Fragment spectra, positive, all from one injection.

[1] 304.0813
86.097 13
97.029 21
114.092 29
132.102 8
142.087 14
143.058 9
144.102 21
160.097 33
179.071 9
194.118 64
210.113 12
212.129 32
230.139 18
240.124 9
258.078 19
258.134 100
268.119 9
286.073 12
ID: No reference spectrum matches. No formula scored well. Losses from the precursor: H2O to 286.073, CH2O2 to 258.078. By mass alone: 160.097 C7H14NO3+, 144.102 C7H14NO2+, 142.087 C7H12NO2+, 132.102 C6H14NO2+, 114.092 C6H12NO+, 97.029 C5H5O2+, 86.097 C5H12N+. It comes off at 7.5 min.

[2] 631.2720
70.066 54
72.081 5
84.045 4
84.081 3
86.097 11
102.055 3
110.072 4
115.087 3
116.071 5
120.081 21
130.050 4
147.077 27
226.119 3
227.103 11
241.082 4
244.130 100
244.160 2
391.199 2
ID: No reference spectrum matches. No formula scored well. By mass alone: 147.077 C5H11N2O3+, 120.081 C8H10N+, 116.071 C5H10NO2+, 86.097 C5H12N+, 72.081 C4H10N+, 70.066 C4H8N+. Commonly read as 120.081 (phenylalanine immonium), 70.066 (proline immonium), though other structures fit. It comes off at 7.5 min.

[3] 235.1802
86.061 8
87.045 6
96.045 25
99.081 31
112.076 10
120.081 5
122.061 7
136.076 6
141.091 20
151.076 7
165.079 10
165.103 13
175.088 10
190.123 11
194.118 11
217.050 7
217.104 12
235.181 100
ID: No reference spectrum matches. No formula scored well. Losses from the precursor: C2H7N to 190.123. By mass alone: 165.103 C9H13N2O+, 136.076 C8H10NO+, 122.061 C7H8NO+, 120.081 C8H10N+, 112.076 C6H10NO+, 99.081 C6H11O+, 96.045 C5H6NO+, 86.061 C4H8NO+. Commonly read as 136.076 (tyrosine immonium), 120.081 (phenylalanine immonium), though other structures fit. It comes off at 7.5 min.

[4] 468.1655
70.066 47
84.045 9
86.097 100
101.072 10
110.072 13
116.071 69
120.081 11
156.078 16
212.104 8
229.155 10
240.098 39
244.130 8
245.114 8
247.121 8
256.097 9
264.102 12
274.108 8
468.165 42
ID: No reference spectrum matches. Tentative formulas, best first: C26H22N5O4+ 0.09. By mass alone: 156.078 C6H10N3O2+, 120.081 C8H10N+, 116.071 C5H10NO2+, 110.072 C5H8N3+, 101.072 C4H9N2O+, 86.097 C5H12N+, 84.045 C4H6NO+, 70.066 C4H8N+. Commonly read as 86.097 (leucine or isoleucine immonium), 70.066 (proline immonium), though other structures fit. It comes off at 7.5 min.

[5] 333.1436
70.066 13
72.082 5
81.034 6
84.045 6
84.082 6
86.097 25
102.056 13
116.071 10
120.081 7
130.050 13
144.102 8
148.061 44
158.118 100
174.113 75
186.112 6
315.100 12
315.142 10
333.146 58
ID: Likely formula C17H20N2O5 ([M+H]+, ion C17H21N2O5+). It comes off at 7.5 min.
Assigned peaks: 333.146 = precursor; 186.112 = C9H16NO3+; 174.113 = C8H16NO3+; 158.118 = C8H16NO2+; 148.061 = C5H10NO4+; 144.102 = C7H14NO2+; 130.050 = C5H8NO3+; 120.081 = C8H10N+; 116.071 = C5H10NO2+; 102.056 = C4H8NO2+; 86.097 = C5H12N+; 84.082 = C5H10N+; 84.045 = C4H6NO+; 81.034 = C5H5O+; 72.082 = C4H10N+; 70.066 = C4H8N+

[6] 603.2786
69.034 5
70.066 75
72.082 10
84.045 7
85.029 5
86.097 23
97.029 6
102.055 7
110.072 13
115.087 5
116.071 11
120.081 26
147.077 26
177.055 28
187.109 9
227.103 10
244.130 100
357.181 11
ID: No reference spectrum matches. No formula scored well. By mass alone: 147.077 C5H11N2O3+, 120.081 C8H10N+, 116.071 C5H10NO2+, 110.072 C5H8N3+, 102.055 C4H8NO2+, 97.029 C5H5O2+, 86.097 C5H12N+, 84.045 C4H6NO+, 72.082 C4H10N+, 70.066 C4H8N+, 69.034 C4H5O+. Commonly read as 120.081 (phenylalanine immonium), 86.097 (leucine or isoleucine immonium), 70.066 (proline immonium), though other structures fit. It comes off at 7.5 min.

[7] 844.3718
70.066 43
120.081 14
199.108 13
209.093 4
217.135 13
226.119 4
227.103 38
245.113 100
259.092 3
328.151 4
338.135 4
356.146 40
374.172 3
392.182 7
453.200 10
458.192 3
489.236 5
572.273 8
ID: Tentative composition C39H54N7O14+. It comes off at 7.5 min.
Assigned peaks: 245.113 = C8H15N5O4+•; 227.103 = C10H15N2O4+; 217.135 = C13H17N2O+; 209.093 = C10H13N2O3+; 199.108 = C9H15N2O3+; 120.081 = C8H10N+; 70.066 = C4H8N+

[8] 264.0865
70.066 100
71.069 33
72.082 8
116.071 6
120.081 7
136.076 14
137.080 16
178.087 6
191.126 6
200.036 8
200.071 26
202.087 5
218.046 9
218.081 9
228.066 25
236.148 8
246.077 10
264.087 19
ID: Likely formula C13H13NO5 ([M+H]+, ion C13H14NO5+). It comes off at 7.5 min.
Assigned peaks: 264.087 = precursor; 246.077 = C13H12NO4+ (H2O lost); 228.066 = C13H10NO3+ (2 H2O lost); 218.081 = C12H12NO3+ (CH2O2 lost); 218.046 = C11H8NO4+ (C2H6O lost); 202.087 = C12H12NO2+ (CH2O3 lost); 200.071 = C12H10NO2+ (CH2O2 + H2O lost); 178.087 = C10H12NO2+ (C3H2O3 lost); 136.076 = C8H10NO+; 120.081 = C8H10N+; 116.071 = C5H10NO2+; 70.066 = C4H8N+

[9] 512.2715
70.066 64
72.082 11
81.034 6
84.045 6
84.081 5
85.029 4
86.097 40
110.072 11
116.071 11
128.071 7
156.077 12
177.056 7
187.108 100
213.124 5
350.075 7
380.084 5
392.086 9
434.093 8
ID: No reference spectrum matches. No formula scored well. By mass alone: 156.077 C6H10N3O2+, 128.071 C6H10NO2+, 116.071 C5H10NO2+, 110.072 C5H8N3+, 86.097 C5H12N+, 84.045 C4H6NO+, 81.034 C5H5O+, 72.082 C4H10N+, 70.066 C4H8N+. Commonly read as 86.097 (leucine or isoleucine immonium), 70.066 (proline immonium), though other structures fit. It comes off at 7.5 min.

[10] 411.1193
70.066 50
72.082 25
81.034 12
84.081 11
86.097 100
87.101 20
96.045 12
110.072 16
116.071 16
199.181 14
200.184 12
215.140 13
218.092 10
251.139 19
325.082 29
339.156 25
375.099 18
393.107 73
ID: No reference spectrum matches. No formula scored well. By mass alone: 116.071 C5H10NO2+, 110.072 C5H8N3+, 96.045 C5H6NO+, 86.097 C5H12N+, 84.081 C5H10N+, 81.034 C5H5O+, 72.082 C4H10N+, 70.066 C4H8N+. Commonly read as 110.072 (histidine immonium), 86.097 (leucine or isoleucine immonium), 70.066 (proline immonium), though other structures fit. It comes off at 7.5 min.

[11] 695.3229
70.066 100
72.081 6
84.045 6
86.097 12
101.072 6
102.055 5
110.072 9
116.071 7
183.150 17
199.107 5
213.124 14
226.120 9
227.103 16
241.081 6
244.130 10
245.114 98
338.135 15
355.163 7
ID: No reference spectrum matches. No formula scored well. By mass alone: 116.071 C5H10NO2+, 110.072 C5H8N3+, 101.072 C4H9N2O+, 86.097 C5H12N+, 84.045 C4H6NO+, 72.081 C4H10N+, 70.066 C4H8N+. Commonly read as 70.066 (proline immonium), though other structures fit. It comes off at 7.5 min.

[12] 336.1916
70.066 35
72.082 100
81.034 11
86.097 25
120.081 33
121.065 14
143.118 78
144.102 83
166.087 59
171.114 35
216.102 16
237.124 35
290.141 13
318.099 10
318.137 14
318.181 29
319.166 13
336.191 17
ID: [M+H]+ of C17H25N3O4; a weak lead is Ala-Val-Phe, CC(N)C(=O)NC(C(=O)NC(Cc1ccccc1)C(=O)O)C(C)C or something close to it. It comes off at 7.5 min.
Assigned peaks: 336.191 = precursor; 319.166 = C17H23N2O4+ (NH3 lost); 237.124 = C12H17N2O3+ (C5H9NO lost); 171.114 = C8H15N2O2+; 166.087 = C9H12NO2+; 144.102 = C7H14NO2+; 143.118 = C7H15N2O+; 121.065 = C8H9O+; 120.081 = C8H10N+; 86.097 = C5H12N+; 81.034 = C5H5O+; 72.082 = C4H10N+; 70.066 = C4H8N+

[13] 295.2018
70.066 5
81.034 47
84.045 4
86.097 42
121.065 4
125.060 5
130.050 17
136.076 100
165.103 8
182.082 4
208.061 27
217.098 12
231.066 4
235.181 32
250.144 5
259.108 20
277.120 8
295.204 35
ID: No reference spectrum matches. Tentative formulas, best first: C16H27N2O3+ 0.29. Losses from the precursor: C2H4O2 to 235.181. By mass alone: 165.103 C9H13N2O+, 136.076 C8H10NO+, 130.050 C5H8NO3+, 125.060 C7H9O2+, 86.097 C5H12N+, 81.034 C5H5O+. Commonly read as 136.076 (tyrosine immonium), 86.097 (leucine or isoleucine immonium), though other structures fit. It comes off at 7.5 min.

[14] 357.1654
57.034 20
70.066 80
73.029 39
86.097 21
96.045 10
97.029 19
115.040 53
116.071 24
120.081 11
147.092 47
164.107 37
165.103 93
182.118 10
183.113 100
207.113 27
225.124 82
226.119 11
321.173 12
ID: Tentative composition C16H25N2O7+. This ion alone may not settle the call. It comes off at 7.6 min.
Assigned peaks: 225.124 = C11H17N2O3+; 207.113 = C11H15N2O2+; 183.113 = C9H15N2O2+; 182.118 = C10H16NO2+; 165.103 = C9H13N2O+; 164.107 = C10H14NO+; 147.092 = C9H11N2+; 120.081 = C8H10N+; 116.071 = C5H10NO2+; 115.040 = C5H7O3+; 97.029 = C5H5O2+; 96.045 = C5H6NO+; 86.097 = C5H12N+; 73.029 = C3H5O2+; 70.066 = C4H8N+; 57.034 = C3H5O+

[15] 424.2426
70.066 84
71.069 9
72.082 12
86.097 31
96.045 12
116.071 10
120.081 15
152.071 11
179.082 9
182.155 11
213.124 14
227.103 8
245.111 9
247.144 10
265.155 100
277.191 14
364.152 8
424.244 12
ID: Tentative composition C21H34N3O6+. It comes off at 7.6 min.
Assigned peaks: 424.244 = precursor; 277.191 = C16H25N2O2+; 265.155 = C14H21N2O3+; 247.144 = C14H19N2O2+; 227.103 = C10H15N2O4+; 213.124 = C10H17N2O3+; 182.155 = C11H20NO+; 179.082 = C9H11N2O2+; 152.071 = C8H10NO2+; 120.081 = C8H10N+; 116.071 = C5H10NO2+; 96.045 = C5H6NO+; 86.097 = C5H12N+; 72.082 = C4H10N+; 70.066 = C4H8N+

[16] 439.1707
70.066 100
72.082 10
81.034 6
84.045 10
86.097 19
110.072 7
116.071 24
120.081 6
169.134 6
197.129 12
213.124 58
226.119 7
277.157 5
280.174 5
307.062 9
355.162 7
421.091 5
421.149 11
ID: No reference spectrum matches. Tentative formulas, best first: C20H27N2O9+ 0.49. By mass alone: 120.081 C8H10N+, 116.071 C5H10NO2+, 110.072 C5H8N3+, 86.097 C5H12N+, 84.045 C4H6NO+, 81.034 C5H5O+, 72.082 C4H10N+, 70.066 C4H8N+. Commonly read as 86.097 (leucine or isoleucine immonium), 70.066 (proline immonium), though other structures fit. It comes off at 7.6 min.

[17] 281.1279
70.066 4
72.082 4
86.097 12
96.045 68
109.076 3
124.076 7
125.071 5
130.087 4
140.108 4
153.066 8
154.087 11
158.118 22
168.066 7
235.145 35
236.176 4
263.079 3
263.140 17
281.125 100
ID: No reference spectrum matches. No formula scored well. By mass alone: 158.118 C8H16NO2+, 154.087 C8H12NO2+, 153.066 C7H9N2O2+, 140.108 C8H14NO+, 130.087 C6H12NO2+, 125.071 C6H9N2O+, 124.076 C7H10NO+, 96.045 C5H6NO+, 86.097 C5H12N+, 72.082 C4H10N+, 70.066 C4H8N+. Commonly read as 86.097 (leucine or isoleucine immonium), though other structures fit. It comes off at 7.6 min.

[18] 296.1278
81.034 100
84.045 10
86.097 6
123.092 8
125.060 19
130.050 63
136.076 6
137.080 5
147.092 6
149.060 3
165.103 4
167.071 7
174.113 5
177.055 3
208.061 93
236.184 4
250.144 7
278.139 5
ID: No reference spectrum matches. No formula scored well. By mass alone: 147.092 C9H11N2+, 136.076 C8H10NO+, 130.050 C5H8NO3+, 125.060 C7H9O2+, 123.092 C7H11N2+, 86.097 C5H12N+, 84.045 C4H6NO+, 81.034 C5H5O+. It comes off at 7.6 min.

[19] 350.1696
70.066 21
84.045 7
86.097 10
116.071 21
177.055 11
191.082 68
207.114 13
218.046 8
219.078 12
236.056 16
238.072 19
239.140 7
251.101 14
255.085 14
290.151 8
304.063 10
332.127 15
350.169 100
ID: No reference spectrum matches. Tentative formulas, best first: C17H24N3O5+ 0.21. By mass alone: 116.071 C5H10NO2+, 86.097 C5H12N+, 84.045 C4H6NO+, 70.066 C4H8N+. Commonly read as 70.066 (proline immonium), though other structures fit. It comes off at 7.6 min.

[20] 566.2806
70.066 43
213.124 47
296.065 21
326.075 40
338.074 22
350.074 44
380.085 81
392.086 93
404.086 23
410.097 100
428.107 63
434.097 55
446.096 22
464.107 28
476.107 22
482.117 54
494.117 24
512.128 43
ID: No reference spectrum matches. No formula scored well. By mass alone: 70.066 C4H8N+. Commonly read as 70.066 (proline immonium), though other structures fit. It comes off at 7.6 min.

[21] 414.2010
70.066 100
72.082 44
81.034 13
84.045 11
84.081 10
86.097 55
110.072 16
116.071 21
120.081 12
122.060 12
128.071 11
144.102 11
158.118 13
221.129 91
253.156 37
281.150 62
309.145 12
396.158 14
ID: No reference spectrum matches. No formula scored well. By mass alone: 144.102 C7H14NO2+, 122.060 C7H8NO+, 116.071 C5H10NO2+, 110.072 C5H8N3+, 86.097 C5H12N+, 84.081 C5H10N+, 84.045 C4H6NO+, 81.034 C5H5O+, 72.082 C4H10N+, 70.066 C4H8N+. Commonly read as 110.072 (histidine immonium), 86.097 (leucine or isoleucine immonium), 70.066 (proline immonium), though other structures fit. It comes off at 7.6 min.

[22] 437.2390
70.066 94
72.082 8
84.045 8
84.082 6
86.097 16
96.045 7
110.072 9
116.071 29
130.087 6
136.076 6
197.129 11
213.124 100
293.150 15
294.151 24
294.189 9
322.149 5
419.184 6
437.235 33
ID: Likely formula C21H32N4O6 ([M+H]+, ion C21H33N4O6+). Likely class: Polypeptides. It comes off at 7.6 min.
Assigned peaks: 294.151 = C19H20NO2+; 293.150 = C15H21N2O4+; 213.124 = C10H17N2O3+; 197.129 = C10H17N2O2+; 136.076 = C8H10NO+; 130.087 = C6H12NO2+; 116.071 = C5H10NO2+; 110.072 = C5H8N3+; 96.045 = C5H6NO+; 86.097 = C5H12N+; 84.082 = C5H10N+; 84.045 = C4H6NO+; 72.082 = C4H10N+; 70.066 = C4H8N+

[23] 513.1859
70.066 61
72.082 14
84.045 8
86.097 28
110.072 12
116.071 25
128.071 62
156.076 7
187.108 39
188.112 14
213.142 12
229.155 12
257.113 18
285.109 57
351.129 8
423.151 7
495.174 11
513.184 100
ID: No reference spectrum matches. No formula scored well. By mass alone: 128.071 C6H10NO2+, 116.071 C5H10NO2+, 86.097 C5H12N+, 84.045 C4H6NO+, 72.082 C4H10N+, 70.066 C4H8N+. Commonly read as 86.097 (leucine or isoleucine immonium), 70.066 (proline immonium), though other structures fit. It comes off at 7.6 min.

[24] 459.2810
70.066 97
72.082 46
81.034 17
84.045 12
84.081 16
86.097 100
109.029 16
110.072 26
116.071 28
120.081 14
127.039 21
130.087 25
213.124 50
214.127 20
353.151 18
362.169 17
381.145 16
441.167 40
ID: Tentative composition C21H39N4O7+. The call may need more than this one scan. It comes off at 7.6 min.
Assigned peaks: 213.124 = C10H17N2O3+; 130.087 = C6H12NO2+; 127.039 = C6H7O3+; 120.081 = C8H10N+; 116.071 = C5H10NO2+; 110.072 = C5H8N3+; 109.029 = C6H5O2+; 86.097 = C5H12N+; 84.081 = C5H10N+; 84.045 = C4H6NO+; 81.034 = C5H5O+; 72.082 = C4H10N+; 70.066 = C4H8N+

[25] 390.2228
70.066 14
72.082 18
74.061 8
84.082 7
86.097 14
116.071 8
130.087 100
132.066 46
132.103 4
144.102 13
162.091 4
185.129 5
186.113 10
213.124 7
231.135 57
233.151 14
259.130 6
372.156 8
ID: Tentative composition C17H32N3O7+. It comes off at 7.6 min.
Chance of each structure for C17H31N3O7 [M+H]+: CCN(CCN(CCN(CC(=O)O)CC(=O)C(C)C)CC(=O)O)CC(=O)O, p=0.20; CCCCN(CCN(CCN(CC(C)=O)CC(=O)O)CC(=O)O)CC(=O)O, p=0.17; none of these, p=0.63
Assigned peaks: 259.130 = C11H19N2O5+; 233.151 = C10H21N2O4+; 231.135 = C10H19N2O4+; 213.124 = C10H17N2O3+; 186.113 = C9H16NO3+; 185.129 = C9H17N2O2+; 162.091 = C10H12NO+; 144.102 = C7H14NO2+; 132.103 = C6H14NO2+; 132.066 = C5H10NO3+; 130.087 = C6H12NO2+; 116.071 = C5H10NO2+; 86.097 = C5H12N+; 84.082 = C5H10N+; 74.061 = C3H8NO+; 72.082 = C4H10N+; 70.066 = C4H8N+

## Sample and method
Source given for the study: cereal vinegar sediment (food)
Instrument: Q Exactive HF-X
Run details: method: positive mode, HSS T3, Q Exactive HF-X; extract: 80% methanol; material: cereal vinegar sediment
Study: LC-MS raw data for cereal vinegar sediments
